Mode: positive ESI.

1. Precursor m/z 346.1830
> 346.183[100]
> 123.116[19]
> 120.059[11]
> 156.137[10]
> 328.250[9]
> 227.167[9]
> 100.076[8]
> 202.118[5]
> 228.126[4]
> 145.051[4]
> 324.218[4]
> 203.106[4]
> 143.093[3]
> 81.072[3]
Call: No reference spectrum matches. Formula: undetermined. Fragments with one fitting formula: 81.072 C6H9+. RT = 14.2 min

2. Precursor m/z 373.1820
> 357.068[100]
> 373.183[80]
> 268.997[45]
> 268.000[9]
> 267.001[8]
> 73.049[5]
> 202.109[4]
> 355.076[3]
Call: Tentative composition C16H30NaO8+. This ion alone may not settle the call. Much of the strong signal is not assigned to this ion. RT = 14.2 min

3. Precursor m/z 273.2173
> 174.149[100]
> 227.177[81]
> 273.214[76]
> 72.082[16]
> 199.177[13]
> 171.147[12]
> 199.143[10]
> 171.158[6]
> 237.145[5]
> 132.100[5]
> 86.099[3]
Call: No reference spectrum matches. Formula candidates: C14H29N2O3+, score 0.56. The first would be C14H28N2O3 as [M+H]+. If C14H29N2O3+: fragments: 227.177 C12H23N2O2+, 199.143 C10H19N2O2+, 174.149 C9H20NO2+, 72.082 C4H10N+. Precursor loses C2H6O to 227.177. RT = 14.3 min

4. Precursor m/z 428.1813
> 235.108[100] = C12H15N2O3+
> 263.098[16]
> 202.143[16] = C10H20NO3+
> 132.105[11]
> 133.083[10]
> 166.085[8] = C9H12NO2+
> 156.137[6] = C9H18NO+
> 184.131[6]
> 120.077[6] = C3H10N3O2+
> 190.088[5] = C11H12NO2+
> 313.149[5]
> 227.179[5] = C17H23+
> 177.115[5]
> 393.141[4] = C22H21N2O5+ (H2O + NH3 lost)
Call: Likely Asp-Phe-Phe, NC(CC(=O)O)C(=O)NC(Cc1ccccc1)C(=O)NC(Cc1ccccc1)C(=O)O or a close isomer (C22H25N3O6, [M+H]+). RT = 14.3 min.
Possible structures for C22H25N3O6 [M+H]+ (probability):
Asp-Phe-Phe, NC(CC(=O)O)C(=O)NC(Cc1ccccc1)C(=O)NC(Cc1ccccc1)C(=O)O 73%
something else 27%

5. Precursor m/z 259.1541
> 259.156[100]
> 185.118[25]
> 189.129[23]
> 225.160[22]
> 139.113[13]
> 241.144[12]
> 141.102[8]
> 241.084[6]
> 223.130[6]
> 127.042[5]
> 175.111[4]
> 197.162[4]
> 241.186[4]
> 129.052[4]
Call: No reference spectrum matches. Formula: undetermined. Precursor loses H2O to 241.144. RT = 14.3 min

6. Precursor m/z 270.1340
> 138.091[100] = C8H12NO+
> 270.133[24] = C13H20NO5+ (precursor)
> 234.172[7]
> 156.097[6]
> 115.038[3]
> 168.974[3]
Call: Tentative composition C13H20NO5+. RT = 14.3 min

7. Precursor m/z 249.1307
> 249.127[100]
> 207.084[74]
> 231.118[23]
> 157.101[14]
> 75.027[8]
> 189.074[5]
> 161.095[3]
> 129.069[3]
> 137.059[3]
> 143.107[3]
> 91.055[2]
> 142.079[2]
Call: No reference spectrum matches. Formula candidates: C15H21OS+, score 0.55. If C15H21OS+: fragment formulas: 231.118 C15H19S+, 207.084 C12H15OS+, 189.074 C12H13S+, 161.095 C11H13O+, 157.101 C12H13+, 129.069 C10H9+, 75.027 C3H7S+. Precursor loses C3H6 to 207.084. RT = 14.4 min

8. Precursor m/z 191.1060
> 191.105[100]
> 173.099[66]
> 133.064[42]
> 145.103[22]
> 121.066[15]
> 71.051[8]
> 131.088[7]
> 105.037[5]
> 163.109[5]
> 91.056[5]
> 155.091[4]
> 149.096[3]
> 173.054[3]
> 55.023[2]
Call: Composition C12H15O2+; not identified further. This ion alone may not settle the call. RT = 14.5 min

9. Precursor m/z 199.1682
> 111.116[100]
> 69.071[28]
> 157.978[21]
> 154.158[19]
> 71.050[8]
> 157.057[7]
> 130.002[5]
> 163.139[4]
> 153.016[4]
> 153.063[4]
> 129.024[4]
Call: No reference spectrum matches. Formula candidates: C12H23O2+, score 0.38. Fragments with one fitting formula: 154.158 C10H20N+, 111.116 C8H15+, 69.071 C5H9+. RT = 14.5 min

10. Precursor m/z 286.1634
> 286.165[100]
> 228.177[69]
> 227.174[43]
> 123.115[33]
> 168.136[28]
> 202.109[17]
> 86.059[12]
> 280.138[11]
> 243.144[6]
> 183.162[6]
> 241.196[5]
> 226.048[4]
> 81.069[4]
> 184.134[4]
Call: Tentative composition C14H24NO5+. This ion alone may not settle the call. RT = 14.5 min

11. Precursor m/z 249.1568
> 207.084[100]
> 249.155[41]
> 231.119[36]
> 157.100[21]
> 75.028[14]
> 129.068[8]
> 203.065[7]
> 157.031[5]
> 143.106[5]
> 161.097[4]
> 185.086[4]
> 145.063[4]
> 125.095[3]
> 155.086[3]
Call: Composition C12H22N2NaO2+; not identified further. This ion alone may not settle the call. RT = 14.5 min

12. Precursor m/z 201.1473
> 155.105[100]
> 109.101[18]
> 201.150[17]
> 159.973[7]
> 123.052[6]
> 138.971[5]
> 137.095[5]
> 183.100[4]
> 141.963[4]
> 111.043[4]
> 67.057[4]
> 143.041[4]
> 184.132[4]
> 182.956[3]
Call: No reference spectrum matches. Formula candidates: C11H21O3+, score 0.26. Precursor loses C2H6O to 155.105. RT = 14.6 min

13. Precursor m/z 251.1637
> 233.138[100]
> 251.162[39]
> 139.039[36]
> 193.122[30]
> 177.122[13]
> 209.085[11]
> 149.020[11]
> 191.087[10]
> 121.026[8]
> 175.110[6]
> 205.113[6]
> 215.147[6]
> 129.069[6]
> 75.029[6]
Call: C15H23O3+; most likely C15H22O3 as [M+H]+. No structure assigned. RT = 14.6 min

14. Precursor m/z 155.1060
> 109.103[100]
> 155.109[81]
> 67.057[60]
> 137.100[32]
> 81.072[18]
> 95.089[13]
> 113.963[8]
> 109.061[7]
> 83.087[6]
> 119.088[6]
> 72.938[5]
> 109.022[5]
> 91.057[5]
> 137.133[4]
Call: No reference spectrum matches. Formula: undetermined. Fragments with one fitting formula: 83.087 C6H11+, 81.072 C6H9+. RT = 14.6 min

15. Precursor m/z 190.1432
> 155.106[100] = C9H15O2+ (H2O + NH3 lost)
> 173.117[31] = C9H17O3+ (NH3 lost)
> 143.957[21]
> 109.099[6]
> 172.108[6]
Call: C9H20NO3+; most likely C9H16O3 as [M+NH4]+. No structure assigned. RT = 14.6 min.
Possible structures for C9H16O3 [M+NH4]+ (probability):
8-oxo-nonanoic acid, CC(=O)CCCCCCC(=O)O 14%
FA 9:1+1O, O=CCCCCCCCC(=O)O 4%
something else 82%

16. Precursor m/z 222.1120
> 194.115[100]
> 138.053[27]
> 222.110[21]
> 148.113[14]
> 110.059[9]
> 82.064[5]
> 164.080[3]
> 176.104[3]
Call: Composition C12H16NO3+; not identified further. A better scan would help confirm this. RT = 14.6 min

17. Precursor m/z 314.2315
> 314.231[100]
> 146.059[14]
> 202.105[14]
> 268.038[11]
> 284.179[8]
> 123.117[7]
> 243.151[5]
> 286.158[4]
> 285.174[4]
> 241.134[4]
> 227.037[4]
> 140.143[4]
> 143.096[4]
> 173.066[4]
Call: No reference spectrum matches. Formula: undetermined. Fragments with one fitting formula: 140.143 C9H18N+. RT = 14.7 min

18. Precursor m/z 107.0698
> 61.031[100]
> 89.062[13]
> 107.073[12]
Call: C4H11O3+; most likely C4H10O3 as [M+H]+. No structure assigned. Much of the strong signal is not assigned to this ion. RT = 14.7 min

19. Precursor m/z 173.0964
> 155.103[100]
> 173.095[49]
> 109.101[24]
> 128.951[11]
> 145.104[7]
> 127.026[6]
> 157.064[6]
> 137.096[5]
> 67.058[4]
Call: Tentative composition C12H13O+. This ion alone may not settle the call. Much of the strong signal is not assigned to this ion. RT = 14.7 min

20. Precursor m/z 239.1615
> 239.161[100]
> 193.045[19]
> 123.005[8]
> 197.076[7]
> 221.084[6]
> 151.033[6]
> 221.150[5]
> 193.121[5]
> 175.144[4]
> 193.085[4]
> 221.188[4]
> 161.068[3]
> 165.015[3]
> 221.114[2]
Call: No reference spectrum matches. Formula: undetermined. Precursor loses H2O to 221.150, C2H6O to 193.121, CH2O2 + H2O to 175.144. RT = 14.7 min

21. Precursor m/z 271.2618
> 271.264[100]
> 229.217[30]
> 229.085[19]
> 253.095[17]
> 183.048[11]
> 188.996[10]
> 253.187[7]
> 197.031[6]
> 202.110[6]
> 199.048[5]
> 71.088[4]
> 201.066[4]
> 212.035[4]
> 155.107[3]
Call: C17H35O2+; most likely C17H34O2 as [M+H]+. No structure assigned. RT = 14.7 min

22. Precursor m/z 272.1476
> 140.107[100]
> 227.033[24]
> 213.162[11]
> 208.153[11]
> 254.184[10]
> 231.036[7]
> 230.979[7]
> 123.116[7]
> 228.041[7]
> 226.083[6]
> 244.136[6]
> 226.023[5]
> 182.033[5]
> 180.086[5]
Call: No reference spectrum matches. Formula candidates: C13H22NO5+, score 0.57. The first would be C13H21NO5 as [M+H]+. If C13H22NO5+: fragments: 180.086 C6H14NO5+, 140.107 C8H14NO+, 123.116 C9H15+. Precursor loses C5H8O4 to 140.107. RT = 14.7 min

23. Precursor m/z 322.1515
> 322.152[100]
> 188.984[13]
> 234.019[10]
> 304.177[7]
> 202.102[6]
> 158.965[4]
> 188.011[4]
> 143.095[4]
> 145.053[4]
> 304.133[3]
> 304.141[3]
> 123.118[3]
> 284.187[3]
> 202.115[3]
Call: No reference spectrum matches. Formula: undetermined. Precursor loses H2O to 304.141. Fragments with one fitting formula: 123.118 C9H15+. RT = 14.7 min

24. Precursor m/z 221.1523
> 221.154[100] = C14H21O2+ (precursor)
> 193.160[28] = C13H21O+ (CO lost)
> 165.092[16] = C10H13O2+ (C4H8 lost)
> 175.148[15] = C13H19+ (CH2O2 lost)
> 153.089[11] = C9H13O2+ (C5H8 lost)
> 137.098[8] = C9H13O+ (C5H8O lost)
> 206.168[6]
> 179.102[5]
> 203.096[5]
> 135.080[4] = C9H11O+ (C5H10O lost)
> 57.074[4]
> 186.116[4]
> 111.085[3]
> 133.105[3]
Call: C14H21O2+; most likely C14H20O2 as [M+H]+. No structure assigned. A better scan would help confirm this. RT = 14.7 min.
Possible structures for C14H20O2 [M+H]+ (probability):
2,6-Di-tert-butyl-1,4-benzoquinone, CC(C)(C)C1=CC(=O)C=C(C(C)(C)C)C1=O 22%
3,5-Di-tert-butyl-o-benzoquinone, CC(C)(C)C1=CC(=O)C(=O)C(C(C)(C)C)=C1 7%
CC(C)(C)C1=CC(=O)C(C(C)(C)C)=CC1=O 4%
something else 67%

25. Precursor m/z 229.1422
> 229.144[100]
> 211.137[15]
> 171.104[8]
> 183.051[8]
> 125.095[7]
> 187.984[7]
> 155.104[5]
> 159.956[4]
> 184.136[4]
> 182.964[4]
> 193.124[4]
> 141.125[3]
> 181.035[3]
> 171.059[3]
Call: Tentative composition C12H21O4+. This ion alone may not settle the call. RT = 14.7 min

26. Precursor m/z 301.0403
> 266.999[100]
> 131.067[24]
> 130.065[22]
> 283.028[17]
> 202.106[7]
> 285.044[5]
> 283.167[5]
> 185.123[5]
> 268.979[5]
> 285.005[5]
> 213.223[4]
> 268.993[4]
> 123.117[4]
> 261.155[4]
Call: Likely siloxane background ion. RT = 14.7 min

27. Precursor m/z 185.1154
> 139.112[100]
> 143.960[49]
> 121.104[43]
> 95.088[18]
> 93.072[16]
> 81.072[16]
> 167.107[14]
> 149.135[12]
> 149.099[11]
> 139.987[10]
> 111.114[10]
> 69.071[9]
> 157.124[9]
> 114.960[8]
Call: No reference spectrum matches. Formula: undetermined. Precursor loses H2O to 167.107, CH2O2 to 139.112. RT = 14.8 min

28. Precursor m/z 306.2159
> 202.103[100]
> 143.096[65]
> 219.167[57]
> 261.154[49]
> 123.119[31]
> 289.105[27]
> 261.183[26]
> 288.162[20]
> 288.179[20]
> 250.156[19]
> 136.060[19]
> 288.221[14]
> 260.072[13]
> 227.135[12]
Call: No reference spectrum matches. Formula: undetermined. Precursor loses C4H8 to 250.156. Fragments with one fitting formula: 123.119 C9H15+. RT = 14.8 min

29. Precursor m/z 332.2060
> 332.207[100] = C16H30NO6+ (precursor)
> 142.122[18] = C8H16NO+
> 174.148[11] = C9H20NO2+
> 232.116[11] = C10H18NO5+
> 159.065[5] = C7H11O4+
> 192.088[2] = C7H14NO5+
> 123.118[1] = C9H15+
> 100.077[1] = C5H10NO+
> 115.039[1] = C5H7O3+
> 156.141[1]
> 276.146[1] = C12H22NO6+ (C4H8 lost)
> 157.145[1]
> 258.170[1]
> 254.858[1]
Call: Tentative composition C16H30NO6+. RT = 14.8 min

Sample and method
Instrument: TripleTOF 5600
Preparation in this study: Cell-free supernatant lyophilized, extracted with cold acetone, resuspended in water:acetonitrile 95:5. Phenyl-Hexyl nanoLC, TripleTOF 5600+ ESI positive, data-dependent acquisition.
Treatment: 1 M NaCl (optimal)
Material: culture medium
Run type: medium control
Method: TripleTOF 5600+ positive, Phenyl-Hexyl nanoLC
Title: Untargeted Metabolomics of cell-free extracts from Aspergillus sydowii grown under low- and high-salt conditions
Tags: untargeted metabolomics, exometabolome, aspergillus
Accession: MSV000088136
